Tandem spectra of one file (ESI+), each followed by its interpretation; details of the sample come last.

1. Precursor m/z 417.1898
strong (>30%): 417.1884 [precursor]
medium (5-30%): 399.1775 [C23H27O6+] 371.1848 [C22H27O5+] 353.1743 [C22H25O4+]
weak (<5%): 399.2224 385.1593 357.1698 353.2108 339.1593 325.1803
Annotation: Ion formula probably C23H29O7+. Elutes at 6.6 min.
Chance of each structure for C23H28O7 [M+H]+: 0.17 COC(=O)C1C2=C(C(=O)C3(C)C(=O)CC(C)(O)C23)C23CCCC(C)(C)C2C1OC3=O; 0.83 none of these

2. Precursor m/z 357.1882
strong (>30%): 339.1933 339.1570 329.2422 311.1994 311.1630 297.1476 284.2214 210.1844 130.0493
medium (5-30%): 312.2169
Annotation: The ion is C16H30NaO7+. Another ion of the same compound would help confirm this. Elutes at 6.7 min.

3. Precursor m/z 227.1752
strong (>30%): 227.1749 [precursor] 210.1480 [C12H20NO2+]
medium (5-30%): 209.1637 [C12H21N2O+] 199.1484 199.1110 185.1317 185.0958 100.1115 [C6H14N+] 98.0230 [C4H4NO2+] 71.0850 [C5H11+]
Annotation: Ion C12H23N2O2+, likely [M+H]+ of C12H22N2O2; structure open. Elutes at 6.7 min.
Chance of each structure for C12H22N2O2 [M+H]+: 0.18 N'-octylbut-2-enediamide, CCCCCCCCNC(=O)C=CC(N)=O; 0.82 none of these

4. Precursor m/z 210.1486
strong (>30%): 210.1491 [precursor] 98.0231 [C4H4NO2+] 71.0851 [C5H11+]
medium (5-30%): 190.0410 124.0751 [C7H10NO+] 57.0695 [C4H9+]
weak (<5%): 195.0798 194.0362 166.0404
Annotation: Ion C12H20NO2+, likely [M+H]+ of C12H19NO2; structure open. Elutes at 6.7 min.
Chance of each structure for C12H19NO2 [M+H]+: 0.41 Octyl cyanoacrylate, C=C(C#N)C(=O)OCCCCCCCC; 0.05 1-octylpyrrole-2,5-dione, CCCCCCCCN1C(=O)C=CC1=O; 0.03 1-(2-ethylhexyl)pyrrole-2,5-dione, CCCCC(CC)CN1C(=O)C=CC1=O; 0.03 1-octan-3-ylpyrrole-2,5-dione, CCCCCC(CC)N1C(=O)C=CC1=O; 0.48 none of these

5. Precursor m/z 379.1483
strong (>30%): 265.0801 [C8H19NaO6P+]
medium (5-30%): 146.9812 [C2H5NaO4P+] 115.0748 [C6H11O2+]
weak (<5%): 203.0439 164.9918
Annotation: Ion C14H29NaO8P+, likely [M+Na]+ of C14H29O8P; structure open. Elutes at 6.7 min.

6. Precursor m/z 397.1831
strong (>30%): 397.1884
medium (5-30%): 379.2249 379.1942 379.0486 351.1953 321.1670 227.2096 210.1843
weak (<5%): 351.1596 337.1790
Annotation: Unassigned. Elutes at 6.7 min.

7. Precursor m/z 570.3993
strong (>30%): 570.3984 [precursor] 552.3876 [C31H54NO7+]
medium (5-30%): 534.3771 [C31H52NO6+] 516.3691 496.3628 [C28H50NO6+] 478.3539 328.2124 310.2012 [C17H28NO4+] 156.1016 [C8H14NO2+]
weak (<5%): 284.1851 [C15H26NO4+]
Annotation: Ion C31H56NO8+, likely [M+H]+ of C31H55NO8; structure open. Elutes at 6.8 min.

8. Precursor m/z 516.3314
strong (>30%): 516.3293 [precursor] 498.3202 [C30H44NO5+]
medium (5-30%): 266.1746 [C15H24NO3+]
weak (<5%): 498.2136 480.3066 436.2526 416.2758 291.1929 205.1233 155.0691
Annotation: Ion C30H46NO6+, likely [M+H]+ of C30H45NO6; structure open. Elutes at 6.8 min.

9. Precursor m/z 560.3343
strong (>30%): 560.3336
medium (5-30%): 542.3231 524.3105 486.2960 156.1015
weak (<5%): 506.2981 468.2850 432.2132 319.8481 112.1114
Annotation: Precursor loses H2O to 542.3231, 2 H2O to 524.3105. Tentative formulas, best first: C28H51NO8P+ (score 0.80, explains 84%); C33H47NNaO5+ (score 0.10, explains 81%). Top candidate: [M+H]+ of C28H50NO8P. If C28H51NO8P+: main product ions: 542.3231 C28H49NO7P+, 524.3105 C28H47NO6P+, 486.2960 C25H45NO6P+, 468.2850 C25H43NO5P+, 156.1015 C8H14NO2+, 112.1114 C7H14N+. Elutes at 6.8 min.

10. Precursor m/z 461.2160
strong (>30%): 461.2156 [precursor]
medium (5-30%): 443.1996 429.1865
weak (<5%): 425.1921 417.2244 [C24H33O6+] 415.2088 [C24H31O6+] 355.1880 [C22H27O4+] 333.1670 215.1059 [C14H15O2+] 109.0645 [C7H9O+]
Annotation: The ion is C25H33O8+. Elutes at 7.2 min.

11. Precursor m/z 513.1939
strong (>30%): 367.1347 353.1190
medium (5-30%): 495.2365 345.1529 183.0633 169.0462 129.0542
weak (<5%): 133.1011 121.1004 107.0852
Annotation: Precursor loses C6H10O4 to 367.1347. Fragments with one fitting formula: 129.0542 C6H9O3+. Elutes at 7.2 min.

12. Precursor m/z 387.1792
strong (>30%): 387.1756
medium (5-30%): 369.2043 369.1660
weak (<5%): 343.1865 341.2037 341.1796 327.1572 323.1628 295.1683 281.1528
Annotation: Precursor loses C2H4O2 to 327.1572, CH2O2 + H2O to 323.1628. Elutes at 7.2 min.

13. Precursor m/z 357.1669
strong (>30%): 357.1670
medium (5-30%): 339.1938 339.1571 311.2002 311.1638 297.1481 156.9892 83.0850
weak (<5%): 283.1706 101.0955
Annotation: Ion formula probably C19H26NaO5+. Elutes at 7.3 min.

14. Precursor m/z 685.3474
strong (>30%): 685.3479 [precursor] 384.1789 [C22H26NO5+] 135.0799 [C9H11O+]
medium (5-30%): 551.2772 [C36H39O5+] 290.1371 [C16H20NO4+] 208.1328 [C12H18NO2+] 173.0955 [C12H13O+] 161.0958 [C11H13O+] 156.0648 [C7H10NO3+] 74.0595 [C3H8NO+]
Annotation: Ion C40H49N2O8+, likely [M+H]+ of C40H48N2O8; structure open. Class: Benzene and substituted derivatives. Elutes at 7.3 min.
Chance of each structure for C40H48N2O8 [M+H]+: 0.22 CC(C)(c1ccc(O)cc1)c1ccc(OCC(O)CNC(=O)CCC(=O)NCC(O)COc2ccc(C(C)(C)c3ccc(O)cc3)cc2)cc1 (in silico); 0.78 none of these

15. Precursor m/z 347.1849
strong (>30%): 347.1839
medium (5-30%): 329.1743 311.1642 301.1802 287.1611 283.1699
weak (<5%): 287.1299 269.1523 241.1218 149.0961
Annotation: Ion C20H27O5+, likely [M+H]+ of C20H26O5; structure open. Elutes at 7.4 min.

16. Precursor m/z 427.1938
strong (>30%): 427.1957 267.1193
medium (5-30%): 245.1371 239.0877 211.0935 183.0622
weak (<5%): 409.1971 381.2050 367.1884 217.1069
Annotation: Tentative formulas, best first: C19H32NaO9+ (score 0.30, explains 75%). Elutes at 7.5 min.

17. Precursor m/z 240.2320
strong (>30%): 240.2315 [precursor]
weak (<5%): 237.0704 183.1736 [C12H23O+]
Annotation: The ion is C15H30NO+. This scan alone may not settle the call. Elutes at 7.5 min.

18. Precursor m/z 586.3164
strong (>30%): 135.0799 [C9H11O+]
medium (5-30%): 586.3166 [precursor] 452.2393 419.2191 [C27H31O4+] 173.0949 [C12H13O+]
weak (<5%): 492.2673 325.1803 231.0198 171.9247 120.9404
Annotation: Ion formula probably C36H44NO6+. Class: Benzene and substituted derivatives. Elutes at 7.9 min.

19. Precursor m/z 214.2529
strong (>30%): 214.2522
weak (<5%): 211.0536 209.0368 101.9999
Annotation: Ion formula probably C14H32N+. This scan alone may not settle the call. Elutes at 8.0 min.

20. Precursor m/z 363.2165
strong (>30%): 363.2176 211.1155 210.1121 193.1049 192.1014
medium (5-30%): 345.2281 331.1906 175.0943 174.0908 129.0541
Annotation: Fragments with one fitting formula: 129.0541 C6H9O3+. Elutes at 8.1 min.

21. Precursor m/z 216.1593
strong (>30%): 216.1600 [precursor] 104.0337 [C3H6NO3+] 71.0851 [C5H11+]
medium (5-30%): 57.0695 [C4H9+]
weak (<5%): 113.1320
Annotation: Ion C11H22NO3+, likely [M+H]+ of C11H21NO3; structure open. Class: Carboxylic acids and derivatives. Elutes at 8.1 min.

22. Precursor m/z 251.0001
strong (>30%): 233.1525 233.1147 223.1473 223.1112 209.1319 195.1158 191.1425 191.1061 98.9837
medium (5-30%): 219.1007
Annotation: Ion formula probably C6H14Cl2O4P+. Elutes at 8.2 min.

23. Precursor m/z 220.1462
strong (>30%): 220.1454 [precursor]
medium (5-30%): 184.1690 [C11H22NO+] 167.1426 149.1320 114.0908 [C6H12NO+] 83.0850 [C6H11+]
weak (<5%): 111.0799 [C7H11O+] 100.0752 [C5H10NO+] 97.0643 [C6H9O+] 69.0694 [C5H9+]
Annotation: Ion formula probably C11H23ClNO+. Elutes at 8.2 min.

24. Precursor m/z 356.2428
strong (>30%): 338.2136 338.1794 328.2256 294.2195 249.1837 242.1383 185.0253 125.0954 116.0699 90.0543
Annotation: Ion formula probably C19H34NO5+. Elutes at 8.3 min.

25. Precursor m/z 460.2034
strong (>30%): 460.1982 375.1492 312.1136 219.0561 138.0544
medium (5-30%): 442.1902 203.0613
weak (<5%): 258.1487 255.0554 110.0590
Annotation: Fragments with one fitting formula: 138.0544 C7H8NO2+. Tentative formulas, best first: C28H31NO3P+ (score 0.25, explains 92%); C29H31ClNO2+ (score 0.20, explains 92%). Elutes at 8.3 min.

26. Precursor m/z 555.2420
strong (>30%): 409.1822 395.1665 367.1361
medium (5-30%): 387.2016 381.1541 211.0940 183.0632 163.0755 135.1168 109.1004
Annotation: Precursor loses C6H10O4 to 409.1822. Fragments with one fitting formula: 135.1168 C10H15+, 109.1004 C8H13+. Elutes at 8.4 min.

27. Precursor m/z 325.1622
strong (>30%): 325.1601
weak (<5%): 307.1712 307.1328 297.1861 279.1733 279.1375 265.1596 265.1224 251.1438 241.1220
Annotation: Ion formula probably C15H26NaO6+. This scan alone may not settle the call. Elutes at 8.4 min.

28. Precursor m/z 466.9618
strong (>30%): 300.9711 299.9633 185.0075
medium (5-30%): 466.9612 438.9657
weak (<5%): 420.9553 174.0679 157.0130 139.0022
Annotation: Precursor loses CO to 438.9657. Tentative formulas, best first: C10H13O17P2+ (score 0.83, explains 88%). If C10H13O17P2+: main product ions: 438.9657 C9H13O16P2+, 420.9553 C9H11O15P2+, 185.0075 C7H5O6+. Elutes at 8.5 min.

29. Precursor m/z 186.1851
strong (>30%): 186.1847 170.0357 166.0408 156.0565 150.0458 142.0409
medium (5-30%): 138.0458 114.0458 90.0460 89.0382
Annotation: Unknown. Elutes at 8.6 min.

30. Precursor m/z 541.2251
strong (>30%): 381.1506 [C17H26NaO8+]
medium (5-30%): 437.2154 [C23H33O8+] 413.1917 395.1645 367.1367 [C18H23O8+] 359.1698 [C17H27O8+] 183.0629 [C7H12NaO4+] 153.0919 129.0551 [C6H9O3+]
weak (<5%): 161.0810 [C7H13O4+]
Annotation: Ion C24H38NaO12+, likely [M+Na]+ of C24H38O12; structure open. Elutes at 8.6 min.

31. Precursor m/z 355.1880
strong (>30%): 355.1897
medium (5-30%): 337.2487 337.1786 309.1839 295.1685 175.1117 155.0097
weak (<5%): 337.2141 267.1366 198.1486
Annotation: No annotation. Elutes at 8.7 min.

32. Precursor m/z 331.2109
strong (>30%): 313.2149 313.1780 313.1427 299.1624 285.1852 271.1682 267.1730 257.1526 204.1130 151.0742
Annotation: Not annotated. Elutes at 8.7 min.

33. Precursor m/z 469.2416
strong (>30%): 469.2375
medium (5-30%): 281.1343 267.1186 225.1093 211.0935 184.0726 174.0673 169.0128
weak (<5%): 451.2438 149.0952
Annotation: Fragments with one fitting formula: 149.0952 C10H13O+. Elutes at 8.7 min.

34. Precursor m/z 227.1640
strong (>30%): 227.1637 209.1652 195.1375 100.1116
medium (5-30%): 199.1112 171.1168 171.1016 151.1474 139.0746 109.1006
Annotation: Ion C13H23O3+, likely [M+H]+ of C13H22O3; structure open. Elutes at 8.7 min.

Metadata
Source given for the study: environmental samples
Acquired on: LTQ Orbitrap Elite
Material: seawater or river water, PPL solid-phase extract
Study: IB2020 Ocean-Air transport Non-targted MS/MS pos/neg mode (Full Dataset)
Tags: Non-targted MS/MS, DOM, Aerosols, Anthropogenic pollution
